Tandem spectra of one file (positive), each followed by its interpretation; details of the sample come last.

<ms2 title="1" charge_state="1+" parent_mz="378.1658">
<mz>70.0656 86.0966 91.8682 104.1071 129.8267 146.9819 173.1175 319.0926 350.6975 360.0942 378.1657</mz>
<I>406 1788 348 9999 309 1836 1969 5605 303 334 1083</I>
<ann>"C4H8N+" "C5H12N+" "" "C5H14NO+" "" "C2H5NaO4P+" "C9H17O3+" "C11H21NaO7P+ (C3H9N lost)" "" "" "precursor"</ann>
</ms2>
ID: A weak lead: LPC 6:0, C14H30NO7P, [M+Na]+. Observed at 160 s.

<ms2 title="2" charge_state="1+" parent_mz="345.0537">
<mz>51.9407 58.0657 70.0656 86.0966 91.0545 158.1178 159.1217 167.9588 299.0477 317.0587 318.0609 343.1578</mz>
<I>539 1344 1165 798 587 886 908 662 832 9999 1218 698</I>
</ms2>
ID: Precursor loses CO to 317.0587. Small ions: 91.0545 C7H7+, 86.0966 C5H12N+, 70.0656 C4H8N+, 58.0657 C3H8N+. Observed at 177 s.

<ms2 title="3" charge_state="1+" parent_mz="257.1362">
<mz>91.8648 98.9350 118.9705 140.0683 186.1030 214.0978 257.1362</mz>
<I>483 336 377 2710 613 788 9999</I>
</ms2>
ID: Best ion formula, uncertain: C11H22NaO5+. This ion alone may not settle the call. Observed at 192 s.

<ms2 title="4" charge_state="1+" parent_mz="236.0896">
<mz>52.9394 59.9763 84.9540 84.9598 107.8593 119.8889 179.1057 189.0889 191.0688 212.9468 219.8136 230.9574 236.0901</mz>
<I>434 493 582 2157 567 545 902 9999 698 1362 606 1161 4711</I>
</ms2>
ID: Ion C10H15NNaO4+, likely [M+Na]+ of C10H15NO4; structure open. Observed at 217 s.

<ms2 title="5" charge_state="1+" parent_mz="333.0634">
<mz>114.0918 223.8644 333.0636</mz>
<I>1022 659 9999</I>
<ann>"C6H12NO+" "" "precursor"</ann>
</ms2>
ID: Likely Sulfadimethoxine, COc1cc(NS(=O)(=O)c2ccc(N)cc2)nc(OC)n1 (C12H14N4O4S, [M+Na]+). Likely class: Benzene and substituted derivatives. This ion alone may not settle the call. Observed at 219 s.

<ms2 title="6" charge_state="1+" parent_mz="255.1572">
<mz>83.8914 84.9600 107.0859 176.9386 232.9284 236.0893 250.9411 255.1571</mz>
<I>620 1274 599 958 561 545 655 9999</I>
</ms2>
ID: Best ion formula, uncertain: C12H24NaO4+. This ion alone may not settle the call. Observed at 228 s.

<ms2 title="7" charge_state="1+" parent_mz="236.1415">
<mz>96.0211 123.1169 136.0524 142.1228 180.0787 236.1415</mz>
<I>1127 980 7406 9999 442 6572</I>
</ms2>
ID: Small ions: 142.1228 C8H16NO+. Ranked ion formulas (unconfirmed): C10H23NO3P+ (score 0.11, explains 81%). Observed at 240 s.

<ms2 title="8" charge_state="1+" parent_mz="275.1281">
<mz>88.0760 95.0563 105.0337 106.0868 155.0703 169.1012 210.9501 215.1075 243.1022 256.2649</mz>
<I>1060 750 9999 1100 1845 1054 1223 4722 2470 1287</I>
<ann>"" "" "C7H5O+" "" "C8H11O3+" "C13H13+" "" "C14H15O2+ (C2H4O2 lost)" "C15H15O3+ (CH4O lost)" ""</ann>
</ms2>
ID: Ion C16H19O4+, likely [M+H]+ of C16H18O4; structure open. Observed at 323 s.
Structure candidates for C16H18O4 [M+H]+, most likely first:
- COC(=O)C1(CCC(=O)c2ccccc2)CCCC1=O 7%
- COC(=O)C1(CC(=O)c2ccccc2)CCCCC1=O (in silico) 4%
- COC(=O)C1CCCCC1C(=O)C(=O)c1ccccc1 3%
- none of these 86%

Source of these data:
Species: Pseudomonas psychrophila
Acquired on: Q Exactive
Preparation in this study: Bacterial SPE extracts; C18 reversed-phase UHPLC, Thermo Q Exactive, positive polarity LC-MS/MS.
Sample: method: C18 RP, positive, Q Exactive
Study: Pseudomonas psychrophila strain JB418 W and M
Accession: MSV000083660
